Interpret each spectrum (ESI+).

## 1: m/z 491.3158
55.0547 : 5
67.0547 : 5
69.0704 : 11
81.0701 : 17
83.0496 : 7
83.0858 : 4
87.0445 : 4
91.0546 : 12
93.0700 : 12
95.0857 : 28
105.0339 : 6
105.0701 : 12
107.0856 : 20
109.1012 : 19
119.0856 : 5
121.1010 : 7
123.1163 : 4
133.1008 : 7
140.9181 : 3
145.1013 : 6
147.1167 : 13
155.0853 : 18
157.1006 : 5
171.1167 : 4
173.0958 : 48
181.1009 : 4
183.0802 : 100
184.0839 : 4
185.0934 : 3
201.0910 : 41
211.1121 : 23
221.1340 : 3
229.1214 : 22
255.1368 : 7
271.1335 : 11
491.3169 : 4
Low-mass fragments fit 155.0853 C12H11+, 109.1012 C8H13+, 107.0856 C8H11+, 95.0857 C7H11+, 81.0701 C6H9+. Eluted at 380 s.

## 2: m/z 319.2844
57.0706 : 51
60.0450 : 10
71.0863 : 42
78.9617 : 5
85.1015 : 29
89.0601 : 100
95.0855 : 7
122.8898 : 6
Low-mass fragments fit 95.0855 C7H11+, 89.0601 C4H9O2+, 85.1015 C6H13+, 60.0450 C2H6NO+. Often a marker: 89.0601 (polyethylene glycol unit); isomers are possible. Eluted at 389 s.

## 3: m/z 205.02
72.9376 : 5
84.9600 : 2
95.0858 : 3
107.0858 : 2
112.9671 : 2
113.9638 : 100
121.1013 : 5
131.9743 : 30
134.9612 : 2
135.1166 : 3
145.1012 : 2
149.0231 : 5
Likely inorganic or metal-containing ion. Confidence 0.80. Eluted at 428 s.

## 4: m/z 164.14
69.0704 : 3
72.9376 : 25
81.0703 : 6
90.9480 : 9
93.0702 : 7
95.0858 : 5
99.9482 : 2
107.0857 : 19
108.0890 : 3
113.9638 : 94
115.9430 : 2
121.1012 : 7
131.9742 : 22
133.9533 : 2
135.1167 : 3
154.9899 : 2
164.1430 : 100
Unknown. Eluted at 439 s.

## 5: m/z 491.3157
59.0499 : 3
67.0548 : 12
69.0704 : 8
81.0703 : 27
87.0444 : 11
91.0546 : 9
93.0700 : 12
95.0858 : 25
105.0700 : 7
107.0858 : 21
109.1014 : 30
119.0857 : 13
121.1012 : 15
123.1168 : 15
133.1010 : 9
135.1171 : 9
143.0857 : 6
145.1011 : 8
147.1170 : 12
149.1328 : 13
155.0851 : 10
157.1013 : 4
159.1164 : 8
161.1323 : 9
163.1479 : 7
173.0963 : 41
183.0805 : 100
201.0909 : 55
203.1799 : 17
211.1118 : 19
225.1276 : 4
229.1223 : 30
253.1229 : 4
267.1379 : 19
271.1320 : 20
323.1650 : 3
Low-mass fragments fit 123.1168 C9H15+, 109.1014 C8H13+, 107.0858 C8H11+, 95.0858 C7H11+, 81.0703 C6H9+. Eluted at 457 s.

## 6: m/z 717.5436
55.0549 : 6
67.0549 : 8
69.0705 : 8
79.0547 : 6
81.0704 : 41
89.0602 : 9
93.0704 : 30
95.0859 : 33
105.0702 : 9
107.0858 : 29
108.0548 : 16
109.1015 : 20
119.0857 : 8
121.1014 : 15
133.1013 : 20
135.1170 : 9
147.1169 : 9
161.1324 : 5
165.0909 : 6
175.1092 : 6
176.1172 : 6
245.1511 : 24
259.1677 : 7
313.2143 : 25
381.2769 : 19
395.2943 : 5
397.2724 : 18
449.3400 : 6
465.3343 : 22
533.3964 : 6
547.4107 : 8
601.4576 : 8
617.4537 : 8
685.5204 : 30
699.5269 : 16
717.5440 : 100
Low-mass fragments fit 109.1015 C8H13+, 107.0858 C8H11+, 95.0859 C7H11+, 93.0704 C7H9+, 81.0704 C6H9+. Eluted at 480 s.

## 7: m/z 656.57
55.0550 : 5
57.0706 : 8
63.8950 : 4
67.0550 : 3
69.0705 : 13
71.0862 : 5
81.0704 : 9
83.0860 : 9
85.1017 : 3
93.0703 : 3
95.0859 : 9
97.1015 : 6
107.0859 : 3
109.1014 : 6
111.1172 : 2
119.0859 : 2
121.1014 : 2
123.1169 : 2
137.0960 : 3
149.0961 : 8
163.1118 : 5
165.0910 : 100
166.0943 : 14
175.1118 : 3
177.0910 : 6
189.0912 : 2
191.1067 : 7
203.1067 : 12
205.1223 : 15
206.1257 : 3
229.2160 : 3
Low-mass fragments fit 149.0961 C10H13O+, 95.0859 C7H11+, 83.0860 C6H11+, 81.0704 C6H9+, 69.0705 C5H9+. Eluted at 485 s.

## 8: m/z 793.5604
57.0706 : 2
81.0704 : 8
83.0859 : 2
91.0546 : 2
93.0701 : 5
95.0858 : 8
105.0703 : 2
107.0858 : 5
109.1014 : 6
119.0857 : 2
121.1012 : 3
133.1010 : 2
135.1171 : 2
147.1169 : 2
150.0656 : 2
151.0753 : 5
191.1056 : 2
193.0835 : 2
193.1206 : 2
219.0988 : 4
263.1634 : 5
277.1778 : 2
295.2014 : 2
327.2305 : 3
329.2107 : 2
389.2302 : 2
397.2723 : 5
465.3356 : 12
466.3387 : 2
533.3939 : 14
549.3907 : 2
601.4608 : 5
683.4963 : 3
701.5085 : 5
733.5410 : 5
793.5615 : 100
Low-mass fragments fit 109.1014 C8H13+, 107.0858 C8H11+, 95.0858 C7H11+, 93.0701 C7H9+, 81.0704 C6H9+. Eluted at 486 s.

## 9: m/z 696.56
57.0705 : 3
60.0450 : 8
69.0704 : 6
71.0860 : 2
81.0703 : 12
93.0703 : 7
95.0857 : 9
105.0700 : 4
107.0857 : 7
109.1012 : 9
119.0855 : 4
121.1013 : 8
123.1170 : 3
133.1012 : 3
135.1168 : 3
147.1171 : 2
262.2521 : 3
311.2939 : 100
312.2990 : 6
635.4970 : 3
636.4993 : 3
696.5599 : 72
Low-mass fragments fit 109.1012 C8H13+, 95.0857 C7H11+, 93.0703 C7H9+, 81.0703 C6H9+, 60.0450 C2H6NO+. Eluted at 488 s.

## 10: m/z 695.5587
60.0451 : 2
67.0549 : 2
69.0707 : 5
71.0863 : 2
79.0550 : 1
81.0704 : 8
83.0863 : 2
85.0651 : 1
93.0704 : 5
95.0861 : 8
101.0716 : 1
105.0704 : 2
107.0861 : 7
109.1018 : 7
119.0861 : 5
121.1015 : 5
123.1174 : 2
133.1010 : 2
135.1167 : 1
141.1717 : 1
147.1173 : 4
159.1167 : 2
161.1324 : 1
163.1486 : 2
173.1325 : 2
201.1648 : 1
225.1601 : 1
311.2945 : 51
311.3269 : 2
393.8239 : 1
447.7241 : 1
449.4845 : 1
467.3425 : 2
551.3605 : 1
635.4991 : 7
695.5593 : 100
Low-mass fragments fit 119.0861 C9H11+, 109.1018 C8H13+, 107.0861 C8H11+, 95.0861 C7H11+, 81.0704 C6H9+. Eluted at 488 s.

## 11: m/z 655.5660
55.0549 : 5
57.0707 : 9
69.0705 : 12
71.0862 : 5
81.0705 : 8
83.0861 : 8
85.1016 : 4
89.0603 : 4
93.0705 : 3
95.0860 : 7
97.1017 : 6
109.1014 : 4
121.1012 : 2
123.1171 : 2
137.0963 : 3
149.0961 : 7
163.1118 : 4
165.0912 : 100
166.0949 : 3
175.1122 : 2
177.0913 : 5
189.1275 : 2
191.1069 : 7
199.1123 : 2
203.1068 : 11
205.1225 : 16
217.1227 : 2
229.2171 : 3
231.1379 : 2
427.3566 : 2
Low-mass fragments fit 149.0961 C10H13O+, 95.0860 C7H11+, 83.0861 C6H11+, 81.0705 C6H9+, 69.0705 C5H9+. Eluted at 490 s.

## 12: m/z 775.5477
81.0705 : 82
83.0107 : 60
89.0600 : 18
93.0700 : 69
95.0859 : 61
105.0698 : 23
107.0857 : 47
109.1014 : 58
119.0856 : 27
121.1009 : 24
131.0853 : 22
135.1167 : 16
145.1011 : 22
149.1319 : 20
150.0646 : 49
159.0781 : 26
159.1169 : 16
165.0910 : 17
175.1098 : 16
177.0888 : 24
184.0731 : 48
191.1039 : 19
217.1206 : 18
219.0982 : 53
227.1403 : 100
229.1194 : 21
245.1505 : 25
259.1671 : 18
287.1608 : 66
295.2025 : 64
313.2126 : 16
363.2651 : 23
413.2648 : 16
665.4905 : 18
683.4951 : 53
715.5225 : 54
Low-mass fragments fit 109.1014 C8H13+, 107.0857 C8H11+, 95.0859 C7H11+, 93.0700 C7H9+, 81.0705 C6H9+. Eluted at 500 s.

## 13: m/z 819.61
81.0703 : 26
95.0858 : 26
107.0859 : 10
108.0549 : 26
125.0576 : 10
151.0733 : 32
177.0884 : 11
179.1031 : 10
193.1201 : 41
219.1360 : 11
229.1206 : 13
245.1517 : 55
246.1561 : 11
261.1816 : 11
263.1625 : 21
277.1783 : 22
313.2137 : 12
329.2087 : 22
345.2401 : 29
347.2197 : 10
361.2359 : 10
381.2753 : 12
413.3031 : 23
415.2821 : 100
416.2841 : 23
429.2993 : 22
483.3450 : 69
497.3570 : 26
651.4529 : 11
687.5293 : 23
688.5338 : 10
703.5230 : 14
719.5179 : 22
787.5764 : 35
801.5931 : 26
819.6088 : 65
Low-mass fragments fit 107.0859 C8H11+, 95.0858 C7H11+, 81.0703 C6H9+. Eluted at 502 s.

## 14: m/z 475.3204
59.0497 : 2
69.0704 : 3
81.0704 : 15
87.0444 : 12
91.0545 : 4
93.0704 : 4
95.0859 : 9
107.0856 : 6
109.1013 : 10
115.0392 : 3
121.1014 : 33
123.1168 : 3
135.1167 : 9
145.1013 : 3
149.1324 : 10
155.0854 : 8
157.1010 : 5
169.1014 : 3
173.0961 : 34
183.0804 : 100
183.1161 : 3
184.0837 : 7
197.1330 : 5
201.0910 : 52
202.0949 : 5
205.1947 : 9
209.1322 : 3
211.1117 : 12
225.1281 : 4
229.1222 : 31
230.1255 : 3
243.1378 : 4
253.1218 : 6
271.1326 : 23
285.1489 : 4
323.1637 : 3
Low-mass fragments fit 149.1324 C11H17+, 109.1013 C8H13+, 95.0859 C7H11+, 87.0444 C4H7O2+, 81.0704 C6H9+. Eluted at 503 s.

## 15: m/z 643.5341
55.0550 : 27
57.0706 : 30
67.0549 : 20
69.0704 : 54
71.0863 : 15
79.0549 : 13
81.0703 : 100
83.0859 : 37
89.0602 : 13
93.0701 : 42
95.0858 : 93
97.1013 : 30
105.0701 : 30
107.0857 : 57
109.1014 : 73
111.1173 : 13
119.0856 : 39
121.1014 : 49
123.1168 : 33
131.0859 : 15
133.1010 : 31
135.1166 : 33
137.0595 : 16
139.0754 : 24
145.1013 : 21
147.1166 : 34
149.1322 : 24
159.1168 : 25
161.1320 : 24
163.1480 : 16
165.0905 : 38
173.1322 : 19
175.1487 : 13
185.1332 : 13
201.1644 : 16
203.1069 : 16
Low-mass fragments fit 109.1014 C8H13+, 107.0857 C8H11+, 95.0858 C7H11+, 81.0703 C6H9+, 69.0704 C5H9+. Eluted at 506 s.

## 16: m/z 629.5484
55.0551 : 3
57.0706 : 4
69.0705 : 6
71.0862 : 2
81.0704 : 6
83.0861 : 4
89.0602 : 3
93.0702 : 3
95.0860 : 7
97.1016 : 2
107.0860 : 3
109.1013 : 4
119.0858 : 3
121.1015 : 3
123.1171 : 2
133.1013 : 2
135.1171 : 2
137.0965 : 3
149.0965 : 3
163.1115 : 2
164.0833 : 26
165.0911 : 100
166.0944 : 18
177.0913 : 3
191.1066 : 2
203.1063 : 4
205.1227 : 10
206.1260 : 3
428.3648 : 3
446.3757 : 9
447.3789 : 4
Low-mass fragments fit 95.0860 C7H11+, 81.0704 C6H9+. Eluted at 509 s.

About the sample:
Organism: Euphorbiaceae
Mass spectrometer: Q-Exactive Plus
Preparation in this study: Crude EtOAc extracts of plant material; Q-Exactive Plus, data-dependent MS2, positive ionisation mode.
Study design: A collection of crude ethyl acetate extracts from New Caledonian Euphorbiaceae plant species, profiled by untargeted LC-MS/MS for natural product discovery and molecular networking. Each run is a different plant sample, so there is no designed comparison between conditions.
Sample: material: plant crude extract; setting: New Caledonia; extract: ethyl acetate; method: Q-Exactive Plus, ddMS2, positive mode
Study: New Caledonian Euphorbiaceae part1
